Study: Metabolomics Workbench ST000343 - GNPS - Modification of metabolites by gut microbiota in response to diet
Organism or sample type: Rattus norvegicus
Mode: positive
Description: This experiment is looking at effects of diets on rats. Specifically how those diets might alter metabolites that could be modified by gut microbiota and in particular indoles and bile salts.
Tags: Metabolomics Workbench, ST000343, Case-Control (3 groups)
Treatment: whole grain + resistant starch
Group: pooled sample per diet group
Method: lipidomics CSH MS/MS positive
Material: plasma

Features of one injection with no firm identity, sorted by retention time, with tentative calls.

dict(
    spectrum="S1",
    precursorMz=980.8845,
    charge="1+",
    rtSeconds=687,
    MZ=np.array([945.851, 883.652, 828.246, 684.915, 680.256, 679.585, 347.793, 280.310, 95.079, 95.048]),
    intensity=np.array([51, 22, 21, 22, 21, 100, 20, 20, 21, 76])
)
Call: Ion C60H118NO8+, likely [M+NH4]+ of C60H114O8; structure open. Some main peaks are unassigned, so the spectrum may be mixed.

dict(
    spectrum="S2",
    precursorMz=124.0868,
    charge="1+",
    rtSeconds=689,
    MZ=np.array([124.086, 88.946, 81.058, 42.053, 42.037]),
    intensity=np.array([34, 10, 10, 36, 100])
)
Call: Best ion formula, uncertain: C6H10N3+. Some main peaks are unassigned, so the spectrum may be mixed.

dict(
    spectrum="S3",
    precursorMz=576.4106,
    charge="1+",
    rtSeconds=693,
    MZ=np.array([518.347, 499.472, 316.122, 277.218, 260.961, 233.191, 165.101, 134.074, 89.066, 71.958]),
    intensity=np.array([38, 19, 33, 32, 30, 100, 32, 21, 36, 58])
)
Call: Best ion formula, uncertain: C30H58NO9+. Some main peaks are unassigned, so the spectrum may be mixed.

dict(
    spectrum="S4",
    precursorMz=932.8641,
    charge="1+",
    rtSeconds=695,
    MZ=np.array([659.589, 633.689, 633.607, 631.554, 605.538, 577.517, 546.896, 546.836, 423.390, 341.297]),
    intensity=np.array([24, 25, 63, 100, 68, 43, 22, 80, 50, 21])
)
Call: Ion formula C59H114NO6+; adduct and structure open.

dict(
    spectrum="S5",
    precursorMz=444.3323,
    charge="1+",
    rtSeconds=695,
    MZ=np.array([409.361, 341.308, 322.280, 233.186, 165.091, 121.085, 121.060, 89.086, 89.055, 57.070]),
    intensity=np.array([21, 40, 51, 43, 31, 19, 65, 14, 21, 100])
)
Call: Best ion formula, uncertain: C24H46NO6+. Some main peaks are unassigned, so the spectrum may be mixed.

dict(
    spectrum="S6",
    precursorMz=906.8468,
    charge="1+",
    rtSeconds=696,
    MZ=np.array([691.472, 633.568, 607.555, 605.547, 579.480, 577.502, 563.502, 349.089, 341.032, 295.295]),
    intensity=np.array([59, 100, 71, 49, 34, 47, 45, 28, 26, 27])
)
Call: Best ion formula, uncertain: C57H112NO6+.

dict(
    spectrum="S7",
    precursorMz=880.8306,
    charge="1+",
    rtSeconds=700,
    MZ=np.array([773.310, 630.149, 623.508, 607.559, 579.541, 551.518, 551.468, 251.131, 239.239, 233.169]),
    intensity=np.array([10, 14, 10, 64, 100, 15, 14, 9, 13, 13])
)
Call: Best ion formula, uncertain: C55H110NO6+.

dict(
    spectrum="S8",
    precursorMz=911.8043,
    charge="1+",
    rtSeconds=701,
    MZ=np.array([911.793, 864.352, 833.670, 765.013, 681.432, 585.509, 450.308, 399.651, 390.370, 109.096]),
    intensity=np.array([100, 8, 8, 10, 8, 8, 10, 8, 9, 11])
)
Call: Best ion formula, uncertain: C57H108NaO6+. Another ion of the same compound would help confirm this.

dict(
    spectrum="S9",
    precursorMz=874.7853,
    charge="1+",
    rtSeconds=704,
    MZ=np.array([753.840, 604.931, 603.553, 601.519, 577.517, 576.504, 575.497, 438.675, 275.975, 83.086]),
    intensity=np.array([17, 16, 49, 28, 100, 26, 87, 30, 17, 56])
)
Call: Best ion formula, uncertain: C55H104NO6+.

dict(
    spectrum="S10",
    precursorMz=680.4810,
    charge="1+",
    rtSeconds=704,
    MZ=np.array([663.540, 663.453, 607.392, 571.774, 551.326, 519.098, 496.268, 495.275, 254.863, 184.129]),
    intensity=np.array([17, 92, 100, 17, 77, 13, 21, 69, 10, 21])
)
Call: Best ion formula, uncertain: C42H67NO4P+.

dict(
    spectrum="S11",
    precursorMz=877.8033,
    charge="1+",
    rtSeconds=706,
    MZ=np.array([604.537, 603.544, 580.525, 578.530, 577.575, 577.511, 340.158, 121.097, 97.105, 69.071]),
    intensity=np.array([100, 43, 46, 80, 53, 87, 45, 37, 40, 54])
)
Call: Best ion formula, uncertain: C55H106NO6+. The selected precursor is its M+1 isotope peak.

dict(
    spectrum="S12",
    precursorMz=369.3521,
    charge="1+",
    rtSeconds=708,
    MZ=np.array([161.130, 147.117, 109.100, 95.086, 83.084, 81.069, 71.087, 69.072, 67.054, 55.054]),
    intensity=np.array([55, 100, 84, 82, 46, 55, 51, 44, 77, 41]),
    annotation=["", "C11H15+", "C8H13+", "C7H11+", "", "C6H9+", "", "", "C5H7+", "C4H7+"]
)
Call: Ion formula C27H45+; adduct and structure open. A better scan would help confirm this.

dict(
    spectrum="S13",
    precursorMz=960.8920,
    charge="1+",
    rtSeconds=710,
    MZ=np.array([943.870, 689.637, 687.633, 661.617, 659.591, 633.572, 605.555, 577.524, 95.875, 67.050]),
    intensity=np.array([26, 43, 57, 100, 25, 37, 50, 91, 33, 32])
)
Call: Best ion formula, uncertain: C61H118NO6+. A better scan would help confirm this.

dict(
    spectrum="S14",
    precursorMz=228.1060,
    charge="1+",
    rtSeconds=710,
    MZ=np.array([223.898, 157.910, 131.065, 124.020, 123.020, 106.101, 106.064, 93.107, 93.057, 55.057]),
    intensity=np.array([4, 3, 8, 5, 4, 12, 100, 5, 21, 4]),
    annotation=["", "", "", "", "", "", "C7H8N+", "", "C6H7N+•", ""]
)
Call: Ion C11H18NO2S+, likely [M+H]+ of C11H17NO2S; structure open. A better scan would help confirm this.

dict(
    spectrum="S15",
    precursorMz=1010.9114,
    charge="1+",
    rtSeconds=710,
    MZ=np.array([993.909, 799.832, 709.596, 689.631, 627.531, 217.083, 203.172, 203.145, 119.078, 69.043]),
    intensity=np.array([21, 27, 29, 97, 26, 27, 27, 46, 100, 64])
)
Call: Best ion formula, uncertain: C65H120NO6+.

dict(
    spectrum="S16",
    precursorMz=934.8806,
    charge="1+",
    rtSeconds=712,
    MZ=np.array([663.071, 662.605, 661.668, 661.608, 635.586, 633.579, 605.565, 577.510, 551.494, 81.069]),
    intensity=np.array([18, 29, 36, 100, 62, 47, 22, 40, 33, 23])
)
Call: Ion formula C59H116NO6+; adduct and structure open.

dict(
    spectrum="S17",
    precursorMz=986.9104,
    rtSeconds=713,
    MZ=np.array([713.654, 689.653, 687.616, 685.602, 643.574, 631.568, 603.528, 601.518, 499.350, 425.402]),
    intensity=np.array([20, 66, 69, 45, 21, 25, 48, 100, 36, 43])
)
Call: Ion formula C63H120NO6+; adduct and structure open.

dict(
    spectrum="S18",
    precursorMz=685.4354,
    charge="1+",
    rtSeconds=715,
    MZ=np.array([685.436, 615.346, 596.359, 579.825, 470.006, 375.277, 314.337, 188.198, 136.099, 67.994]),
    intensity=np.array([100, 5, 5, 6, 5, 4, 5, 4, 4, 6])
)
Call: Ion formula C42H63NaO4P+; adduct and structure open. Another ion of the same compound would help confirm this.

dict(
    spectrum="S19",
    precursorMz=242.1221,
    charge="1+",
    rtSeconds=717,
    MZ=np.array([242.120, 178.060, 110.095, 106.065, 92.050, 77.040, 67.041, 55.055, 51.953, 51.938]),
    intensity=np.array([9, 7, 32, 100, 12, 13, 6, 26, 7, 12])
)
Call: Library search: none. No formula scored well.

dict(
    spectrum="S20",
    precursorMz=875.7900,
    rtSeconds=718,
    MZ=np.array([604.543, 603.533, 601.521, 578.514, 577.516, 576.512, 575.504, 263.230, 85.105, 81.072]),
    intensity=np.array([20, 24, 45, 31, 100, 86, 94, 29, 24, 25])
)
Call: Best ion formula, uncertain: C55H104NO6+. The selected precursor is its M+1 isotope peak.

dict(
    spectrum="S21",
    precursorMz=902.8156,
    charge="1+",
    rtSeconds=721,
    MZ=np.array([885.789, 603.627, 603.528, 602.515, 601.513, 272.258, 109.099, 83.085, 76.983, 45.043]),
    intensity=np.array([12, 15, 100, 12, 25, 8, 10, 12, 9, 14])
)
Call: Ion formula C57H108NO6+; adduct and structure open.

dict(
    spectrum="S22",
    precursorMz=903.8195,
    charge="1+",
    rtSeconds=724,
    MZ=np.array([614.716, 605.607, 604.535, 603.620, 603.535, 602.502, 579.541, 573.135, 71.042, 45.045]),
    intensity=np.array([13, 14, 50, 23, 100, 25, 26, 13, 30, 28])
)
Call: Best ion formula, uncertain: C61H107O4+. A better scan would help confirm this. Some main peaks are unassigned, so the spectrum may be mixed.

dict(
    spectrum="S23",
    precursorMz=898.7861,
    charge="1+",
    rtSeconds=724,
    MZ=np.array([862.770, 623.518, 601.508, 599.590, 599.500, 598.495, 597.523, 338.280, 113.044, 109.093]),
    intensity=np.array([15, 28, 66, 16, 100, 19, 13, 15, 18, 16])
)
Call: Best ion formula, uncertain: C57H104NO6+.

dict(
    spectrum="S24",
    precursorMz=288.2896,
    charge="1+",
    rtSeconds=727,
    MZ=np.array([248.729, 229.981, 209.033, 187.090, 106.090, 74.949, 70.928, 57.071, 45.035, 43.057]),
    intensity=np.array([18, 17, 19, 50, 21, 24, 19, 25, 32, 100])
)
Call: Best ion formula, uncertain: C17H38NO2+. Some main peaks are unassigned, so the spectrum may be mixed.

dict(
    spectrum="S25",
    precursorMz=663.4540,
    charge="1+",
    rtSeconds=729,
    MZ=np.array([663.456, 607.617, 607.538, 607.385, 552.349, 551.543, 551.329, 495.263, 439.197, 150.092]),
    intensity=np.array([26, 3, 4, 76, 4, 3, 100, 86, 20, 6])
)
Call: Ion formula C42H64O4P+; adduct and structure open. A better scan would help confirm this.

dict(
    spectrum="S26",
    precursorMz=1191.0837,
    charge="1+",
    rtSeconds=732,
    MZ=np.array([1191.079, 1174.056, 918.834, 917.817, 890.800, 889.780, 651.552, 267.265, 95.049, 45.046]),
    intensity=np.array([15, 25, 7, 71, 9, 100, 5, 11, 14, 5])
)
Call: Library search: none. No formula scored well. Losses from the precursor: NH3 to 1174.056.

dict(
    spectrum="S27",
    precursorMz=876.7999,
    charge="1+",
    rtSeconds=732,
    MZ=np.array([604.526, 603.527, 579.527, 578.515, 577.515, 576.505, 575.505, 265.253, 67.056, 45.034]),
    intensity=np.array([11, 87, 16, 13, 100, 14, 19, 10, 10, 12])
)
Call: Best ion formula, uncertain: C55H106NO6+.

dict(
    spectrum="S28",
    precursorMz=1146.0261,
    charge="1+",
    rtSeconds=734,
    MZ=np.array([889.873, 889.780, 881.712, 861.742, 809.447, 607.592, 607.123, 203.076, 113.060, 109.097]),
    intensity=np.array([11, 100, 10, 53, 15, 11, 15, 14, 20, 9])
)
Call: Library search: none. No formula scored well.

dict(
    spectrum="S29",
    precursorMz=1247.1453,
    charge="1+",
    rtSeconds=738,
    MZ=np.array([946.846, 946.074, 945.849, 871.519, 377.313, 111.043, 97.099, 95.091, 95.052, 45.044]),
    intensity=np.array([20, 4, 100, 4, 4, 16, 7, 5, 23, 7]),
    annotation=["", "", "C60H113O7+", "", "", "", "", "", "", ""]
)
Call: Best ion formula, uncertain: C78H152NO9+.
Ranked candidates for C78H148O9 [M+NH4]+: CCCCCCCCCCCCCCCCCC(=O)OCC(OC(=O)CCCCCCCCCCCCCCCCC)C1OCC(OC(=O)CCCCCCCCCCCCCCCCC)C1OC(=O)CCCCCCCCCCCCCCCCC: 21%; CC(C)CCCCCCCCCCCCCCC(=O)OCC(OC(=O)CCCCCCCCCCCCCCC(C)C)C1OCC(OC(=O)CCCCCCCCCCCCCCC(C)C)C1OC(=O)CCCCCCCCCCCCCCC(C)C: 6%; not listed: 73%

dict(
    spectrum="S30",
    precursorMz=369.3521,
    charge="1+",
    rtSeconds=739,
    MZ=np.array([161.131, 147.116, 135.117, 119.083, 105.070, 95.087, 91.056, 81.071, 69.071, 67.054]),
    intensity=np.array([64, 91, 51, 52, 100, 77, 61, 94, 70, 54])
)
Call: Ion formula C27H45+; adduct and structure open. A better scan would help confirm this.

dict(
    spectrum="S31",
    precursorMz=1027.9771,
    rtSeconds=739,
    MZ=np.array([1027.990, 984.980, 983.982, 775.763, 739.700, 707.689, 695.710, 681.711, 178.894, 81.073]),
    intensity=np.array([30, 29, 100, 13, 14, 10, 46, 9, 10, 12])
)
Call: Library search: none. No formula scored well. Losses from the precursor: CO2 to 983.982.

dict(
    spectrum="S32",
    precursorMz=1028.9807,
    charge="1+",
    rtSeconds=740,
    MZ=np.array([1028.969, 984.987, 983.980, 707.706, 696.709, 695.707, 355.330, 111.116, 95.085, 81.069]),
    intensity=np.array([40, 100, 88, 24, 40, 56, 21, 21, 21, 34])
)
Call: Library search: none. No formula scored well. Losses from the precursor: CO2 to 984.987.

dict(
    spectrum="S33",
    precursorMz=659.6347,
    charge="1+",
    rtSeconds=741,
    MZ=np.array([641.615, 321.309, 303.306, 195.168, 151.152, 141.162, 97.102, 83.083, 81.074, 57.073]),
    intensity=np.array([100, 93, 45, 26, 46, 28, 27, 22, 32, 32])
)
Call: Best ion formula, uncertain: C44H83O3+. A better scan would help confirm this. Some main peaks are unassigned, so the spectrum may be mixed.

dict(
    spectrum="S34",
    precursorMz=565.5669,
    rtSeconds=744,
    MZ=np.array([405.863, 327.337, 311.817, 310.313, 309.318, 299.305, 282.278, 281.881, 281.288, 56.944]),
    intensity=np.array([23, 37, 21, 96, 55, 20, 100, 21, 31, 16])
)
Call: Ion C36H73N2O2+, likely [M+H]+ of C36H72N2O2; structure open.
